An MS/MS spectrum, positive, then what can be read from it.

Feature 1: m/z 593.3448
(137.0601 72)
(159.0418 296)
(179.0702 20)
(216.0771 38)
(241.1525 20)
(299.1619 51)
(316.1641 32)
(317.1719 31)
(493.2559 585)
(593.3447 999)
Best ion formula, uncertain: C34H50NaO7+. Another ion of the same compound would help confirm this. RT 355 s.
Annotated peaks: 159.0418 C8H8NaO2+; 299.1619 C17H24NaO3+; 317.1719 C17H26NaO4+; 493.2559 C28H38NaO6+; 593.3447 precursor

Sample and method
Species named by the depositors: Homo sapiens
Instrument: Q Exactive
Run details: extract: methanol-water (1:1); method: C18 reverse phase, ESI positive, Q Exactive; material: food: ginger
Title: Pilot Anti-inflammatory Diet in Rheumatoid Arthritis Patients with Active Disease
Tags: rheumatoid arthritis, diet
